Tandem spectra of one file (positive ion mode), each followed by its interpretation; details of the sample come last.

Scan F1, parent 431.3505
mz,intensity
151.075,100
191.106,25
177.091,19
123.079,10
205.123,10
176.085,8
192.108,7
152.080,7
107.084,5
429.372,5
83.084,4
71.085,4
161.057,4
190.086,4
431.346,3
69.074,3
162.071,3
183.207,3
Ion formula C28H47O3+; adduct and structure open. A better scan would help confirm this. Estimated probability 0.92. Retention time: 1275 s.
Fragment ions: 71.085 C5H11+ | 83.084 C6H11+ | 107.084 C8H11+ | 123.079 C8H11O+ | 151.075 C9H11O2+ | 177.091 C11H13O2+ | 191.106 C12H15O2+ | 431.346 C28H47O3+ (precursor)

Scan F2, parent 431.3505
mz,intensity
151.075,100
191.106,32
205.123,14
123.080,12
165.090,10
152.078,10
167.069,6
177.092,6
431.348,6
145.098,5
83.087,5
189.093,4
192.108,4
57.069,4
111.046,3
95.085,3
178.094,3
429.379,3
Ion formula probably C28H47O3+. Estimated probability 0.82. Retention time: 1276 s.
Fragment ions: 123.080 C8H11O+ | 151.075 C9H11O2+ | 165.090 C10H13O2+ | 167.069 C9H11O3+ | 191.106 C12H15O2+ | 205.123 C13H17O2+ | 431.348 C28H47O3+ (precursor)
Candidates for C28H46O3 [M+H]+, with the chance of each: Cc1c(O)cc2c(c1C)OC(C)(CCCC(C)CCCC(C)CCCC(C)C=O)CC2 (in silico): 13% | Cc1c(O)cc2c(c1C)OC(C)(CCCC(C)CCCC(C)CCC1OC1(C)C)CC2 (in silico): 4% | other: 83%

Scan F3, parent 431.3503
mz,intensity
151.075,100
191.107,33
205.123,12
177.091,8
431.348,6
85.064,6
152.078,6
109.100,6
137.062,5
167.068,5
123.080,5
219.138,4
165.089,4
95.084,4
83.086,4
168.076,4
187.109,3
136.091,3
Ion formula probably C28H47O3+. Class: Prenol lipids. Estimated probability 0.82. Retention time: 1276 s.
Fragment ions: 85.064 C5H9O+ | 109.100 C8H13+ | 123.080 C8H11O+ | 151.075 C9H11O2+ | 177.091 C11H13O2+ | 191.107 C12H15O2+ | 219.138 C14H19O2+ | 431.348 C28H47O3+ (precursor)
Candidates for C28H46O3 [M+H]+, with the chance of each: Cc1c(O)cc2c(c1C)OC(C)(CCCC(C)CCCC(C)CCCC(C)C=O)CC2 (in silico): 13% | Cc1c(O)cc2c(c1C)OC(C)(CCCC(C)CCCC(C)CCC1OC1(C)C)CC2 (in silico): 4% | other: 83%

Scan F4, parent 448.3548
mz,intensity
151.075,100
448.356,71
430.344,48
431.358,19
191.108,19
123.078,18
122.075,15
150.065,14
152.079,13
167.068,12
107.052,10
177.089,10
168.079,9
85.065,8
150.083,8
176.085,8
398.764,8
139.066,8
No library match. Formula candidates: C24H51NO4P+ 0.17. Precursor loses H2O to 430.344. Fragments with one fitting formula: 85.065 C5H9O+. Retention time: 1277 s.

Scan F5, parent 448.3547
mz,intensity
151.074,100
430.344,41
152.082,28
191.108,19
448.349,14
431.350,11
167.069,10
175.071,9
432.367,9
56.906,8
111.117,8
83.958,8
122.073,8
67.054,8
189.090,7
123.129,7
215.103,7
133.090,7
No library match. Formula candidates: C24H51NO4P+ 0.11. Precursor loses H2O to 430.344. Fragments with one fitting formula: 67.054 C5H7+. Retention time: 1277 s.

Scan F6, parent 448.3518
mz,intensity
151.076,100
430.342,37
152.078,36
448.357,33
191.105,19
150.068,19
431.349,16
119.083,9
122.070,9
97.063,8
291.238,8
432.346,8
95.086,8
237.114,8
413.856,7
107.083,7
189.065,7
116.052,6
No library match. No formula scored well. Precursor loses H2O to 430.342. Fragments with one fitting formula: 122.070 C6H8N3+. Retention time: 1277 s.

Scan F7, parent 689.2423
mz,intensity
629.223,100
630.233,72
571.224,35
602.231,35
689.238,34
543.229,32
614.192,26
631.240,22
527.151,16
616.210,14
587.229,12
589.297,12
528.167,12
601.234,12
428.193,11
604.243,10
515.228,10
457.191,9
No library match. No formula scored well. Precursor loses C2H4O2 to 629.223. Retention time: 1283 s.

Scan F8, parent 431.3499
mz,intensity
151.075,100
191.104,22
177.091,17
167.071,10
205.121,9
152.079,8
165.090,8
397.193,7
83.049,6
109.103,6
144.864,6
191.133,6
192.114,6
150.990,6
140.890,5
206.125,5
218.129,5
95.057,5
Ion formula probably C28H47O3+. A better scan would help confirm this. Estimated probability 0.87. Retention time: 1284 s.
Fragment ions: 83.049 C5H7O+ | 151.075 C9H11O2+ | 165.090 C10H13O2+ | 167.071 C9H11O3+ | 177.091 C11H13O2+ | 205.121 C13H17O2+

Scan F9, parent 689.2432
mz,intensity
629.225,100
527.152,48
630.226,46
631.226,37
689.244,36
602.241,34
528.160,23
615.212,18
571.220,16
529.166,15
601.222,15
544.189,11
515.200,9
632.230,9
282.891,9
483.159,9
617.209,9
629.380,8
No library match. No formula scored well. Precursor loses C2H4O2 to 629.225. Retention time: 1284 s.

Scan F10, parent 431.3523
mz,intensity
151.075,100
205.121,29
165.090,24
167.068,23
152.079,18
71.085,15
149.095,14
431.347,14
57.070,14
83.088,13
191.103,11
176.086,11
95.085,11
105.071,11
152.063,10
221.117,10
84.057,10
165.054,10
Ion formula probably C28H47O3+. A better scan would help confirm this. Estimated probability 0.84. Retention time: 1285 s.
Fragment ions: 57.070 C4H9+ | 71.085 C5H11+ | 95.085 C7H11+ | 149.095 C10H13O+ | 151.075 C9H11O2+ | 165.054 C9H9O3+ | 165.090 C10H13O2+ | 205.121 C13H17O2+ | 221.117 C13H17O3+ | 431.347 C28H47O3+ (precursor)

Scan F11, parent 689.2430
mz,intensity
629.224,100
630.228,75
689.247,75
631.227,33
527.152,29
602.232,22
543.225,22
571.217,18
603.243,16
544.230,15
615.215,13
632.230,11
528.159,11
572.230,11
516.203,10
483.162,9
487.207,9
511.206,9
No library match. No formula scored well. Precursor loses C2H4O2 to 629.224, C3H2O3 to 603.243. Retention time: 1286 s.

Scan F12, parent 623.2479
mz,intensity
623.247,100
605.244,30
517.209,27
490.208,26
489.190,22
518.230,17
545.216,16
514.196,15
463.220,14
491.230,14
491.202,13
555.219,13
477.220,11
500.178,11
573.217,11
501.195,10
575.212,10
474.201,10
Ion formula probably C35H35N4O7+. Class: Tetrapyrroles and derivatives. Estimated probability 0.63. Retention time: 1292 s.
Fragment ions: 463.220 C27H31N2O5+ | 474.201 C27H28N3O5+ | 477.220 C34H27N3+• | 490.208 C28H30N2O6+• | 491.202 C27H29N3O6+• | 491.230 C32H31N2O3+ | 500.178 C28H26N3O6+ | 514.196 C29H28N3O6+ | 518.230 C34H32NO4+ | 545.216 C33H29N4O4+ | 623.247 C35H35N4O7+ (precursor)

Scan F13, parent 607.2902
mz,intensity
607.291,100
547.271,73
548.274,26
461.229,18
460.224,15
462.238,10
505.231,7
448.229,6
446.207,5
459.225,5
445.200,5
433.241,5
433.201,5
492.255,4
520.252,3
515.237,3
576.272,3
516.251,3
Ion formula probably C36H39N4O5+. A better scan would help confirm this. Estimated probability 0.80. Retention time: 1293 s.
Fragment ions: 459.225 C28H31N2O4+ | 547.271 C34H35N4O3+ | 607.291 C36H39N4O5+ (precursor)

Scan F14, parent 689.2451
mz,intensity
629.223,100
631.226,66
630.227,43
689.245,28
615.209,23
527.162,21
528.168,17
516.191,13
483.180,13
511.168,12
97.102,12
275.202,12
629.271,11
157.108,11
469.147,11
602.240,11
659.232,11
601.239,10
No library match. No formula scored well. Precursor loses C2H4O2 to 629.223. Retention time: 1297 s.

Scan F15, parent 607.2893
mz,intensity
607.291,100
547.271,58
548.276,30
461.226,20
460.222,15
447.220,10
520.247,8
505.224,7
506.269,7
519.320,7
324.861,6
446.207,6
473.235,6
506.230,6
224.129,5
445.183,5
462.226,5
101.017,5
Ion formula probably C36H39N4O5+. Estimated probability 0.58. Retention time: 1305 s.
Fragment ions: 446.207 C26H28N3O4+ | 460.222 C27H30N3O4+ | 473.235 C33H31NO2+• | 506.230 C33H32NO4+ | 506.269 C34H36NO3+ | 520.247 C34H34NO4+ | 547.271 C34H35N4O3+ | 607.291 C36H39N4O5+ (precursor)
Candidates for C36H38N4O5 [M+H]+, with the chance of each: C=Cc1c(C)c2cc3nc(c4c5[nH]c(cc6nc(cc1[nH]2)C(C)=C6CC)c(C)c5=C(O)C4C(=O)OC)C(CCC(=O)OC)C=3C: 14% | C=CC1=C(C)c2cc3nc(c4c5[nH]c(cc6[nH]c(cc1n2)c(C)c6CC)c(C)c5C(=O)OC(=O)C4)C(CCCOC(C)=O)C3C: 6% | C=CC1=C(C)c2cc3[nH]c(c4c5[nH]c(cc6nc(cc1n2)C(C)=C6CC)c(C)c5C(=O)OC4=O)C(CCC(=O)OCCC)C3C: 5% | other: 75%

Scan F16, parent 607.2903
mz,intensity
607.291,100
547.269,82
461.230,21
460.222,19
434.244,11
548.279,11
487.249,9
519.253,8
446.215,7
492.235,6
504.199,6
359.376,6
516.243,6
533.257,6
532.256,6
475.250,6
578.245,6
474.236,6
Ion formula probably C36H39N4O5+. A better scan would help confirm this. Estimated probability 0.85. Retention time: 1306 s.
Fragment ions: 460.222 C27H30N3O4+ | 474.236 C28H32N3O4+ | 532.256 C34H34N3O3+ | 547.269 C34H35N4O3+ | 607.291 C36H39N4O5+ (precursor)

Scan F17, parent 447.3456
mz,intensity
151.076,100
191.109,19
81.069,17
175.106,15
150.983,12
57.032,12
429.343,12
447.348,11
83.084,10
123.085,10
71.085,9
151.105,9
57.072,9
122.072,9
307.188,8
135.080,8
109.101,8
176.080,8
C28H47O4+; most likely C28H46O4 as [M+H]+. No structure assigned. Class: Prenol lipids. Estimated probability 0.81. Retention time: 1307 s.
Fragment ions: 71.085 C5H11+ | 81.069 C6H9+ | 109.101 C8H13+ | 135.080 C9H11O+ | 151.076 C9H11O2+ | 307.188 C18H27O4+ | 447.348 C28H47O4+ (precursor)
Candidates for C28H46O4 [M+H]+, with the chance of each: 13'-Carboxy-gamma-tocopherol, Cc1c(O)cc2c(c1C)OC(C)(CCCC(C)CCCC(C)CCCC(C)C(=O)O)CC2: 20% | other: 80%

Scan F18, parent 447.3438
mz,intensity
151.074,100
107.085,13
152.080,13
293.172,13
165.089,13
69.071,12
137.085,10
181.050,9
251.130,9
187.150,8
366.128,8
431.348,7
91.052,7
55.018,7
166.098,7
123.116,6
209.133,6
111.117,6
C28H47O4+; most likely C28H46O4 as [M+H]+. No structure assigned. A better scan would help confirm this. Estimated probability 0.75. Retention time: 1319 s.
Fragment ions: 55.018 C3H3O+ | 107.085 C8H11+ | 111.117 C8H15+ | 123.116 C9H15+ | 151.074 C9H11O2+
Candidates for C28H46O4 [M+H]+, with the chance of each: 13'-Carboxy-gamma-tocopherol, Cc1c(O)cc2c(c1C)OC(C)(CCCC(C)CCCC(C)CCCC(C)C(=O)O)CC2: 19% | COc1cc(C)c2c(c1)CCC(C)(CCCC(C)CCCC(C)CCCC(C)C(=O)O)O2: 3% | other: 78%

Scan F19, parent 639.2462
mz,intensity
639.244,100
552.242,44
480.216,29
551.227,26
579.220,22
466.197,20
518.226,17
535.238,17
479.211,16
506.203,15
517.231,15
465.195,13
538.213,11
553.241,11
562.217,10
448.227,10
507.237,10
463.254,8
Ion formula probably C35H35N4O8+. A better scan would help confirm this. Estimated probability 0.74. Retention time: 1319 s.
Fragment ions: 448.227 C31H30NO2+ | 466.197 C25H28N3O6+ | 480.216 C31H30NO4+ | 518.226 C29H32N3O6+ | 551.227 C32H31N4O5+ | 553.241 C32H33N4O5+ | 562.217 C30H32N3O8+ | 579.220 C33H31N4O6+ | 639.244 C35H35N4O8+ (precursor)

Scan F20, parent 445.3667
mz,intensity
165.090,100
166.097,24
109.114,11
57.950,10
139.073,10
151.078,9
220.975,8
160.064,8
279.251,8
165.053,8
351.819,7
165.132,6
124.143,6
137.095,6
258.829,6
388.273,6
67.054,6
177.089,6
Ion formula probably C29H49O3+. Estimated probability 0.81. Retention time: 1342 s.
Fragment ions: 67.054 C5H7+ | 137.095 C9H13O+ | 165.090 C10H13O2+

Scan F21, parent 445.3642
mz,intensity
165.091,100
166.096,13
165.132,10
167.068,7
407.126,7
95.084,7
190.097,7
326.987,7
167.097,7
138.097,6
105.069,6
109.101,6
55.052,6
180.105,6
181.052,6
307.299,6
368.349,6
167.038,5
Ion formula C29H49O3+; adduct and structure open. A better scan would help confirm this. Estimated probability 0.92. Retention time: 1343 s.
Fragment ions: 105.069 C8H9+ | 109.101 C8H13+ | 165.091 C10H13O2+ | 307.299 C21H39O+

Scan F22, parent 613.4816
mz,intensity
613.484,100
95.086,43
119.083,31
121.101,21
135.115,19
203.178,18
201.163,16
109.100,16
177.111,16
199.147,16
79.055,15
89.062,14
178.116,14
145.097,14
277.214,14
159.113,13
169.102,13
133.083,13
Ion formula probably C39H65O5+. Retention time: 1371 s.

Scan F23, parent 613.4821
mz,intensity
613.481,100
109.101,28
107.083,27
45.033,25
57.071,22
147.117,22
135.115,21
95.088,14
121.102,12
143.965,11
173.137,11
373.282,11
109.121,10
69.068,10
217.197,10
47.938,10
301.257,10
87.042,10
Ion formula C39H65O5+; adduct and structure open. A better scan would help confirm this. Retention time: 1372 s.

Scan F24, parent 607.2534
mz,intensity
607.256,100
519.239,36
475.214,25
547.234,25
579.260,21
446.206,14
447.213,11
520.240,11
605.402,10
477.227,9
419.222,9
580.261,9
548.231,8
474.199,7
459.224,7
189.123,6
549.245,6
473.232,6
Ion formula probably C35H35N4O6+. Estimated probability 0.58. Retention time: 1376 s.
Fragment ions: 189.123 C8H17N2O3+ | 446.206 C26H28N3O4+ | 474.199 C27H28N3O5+ | 475.214 C32H29NO3+• | 547.234 C33H31N4O4+ | 548.231 C34H32N2O5+• | 579.260 C34H35N4O5+ | 607.256 C35H35N4O6+ (precursor)

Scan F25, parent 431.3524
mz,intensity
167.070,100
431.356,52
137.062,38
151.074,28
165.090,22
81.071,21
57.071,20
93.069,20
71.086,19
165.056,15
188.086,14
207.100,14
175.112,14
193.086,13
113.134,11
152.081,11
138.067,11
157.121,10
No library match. No formula scored well. Fragments with one fitting formula: 152.081 C7H10N3O+, 93.069 C7H9+, 71.086 C5H11+. Retention time: 1377 s.

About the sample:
Source: Nepenthes x ventrata
Instrument: Bruker Daltonics maXis series
Sample: material: leaf blade; time: 72 h; extract: polar (methanol buffer); treatment: fed Drosophila melanogaster; method: concentrated injection, positive mode
Study: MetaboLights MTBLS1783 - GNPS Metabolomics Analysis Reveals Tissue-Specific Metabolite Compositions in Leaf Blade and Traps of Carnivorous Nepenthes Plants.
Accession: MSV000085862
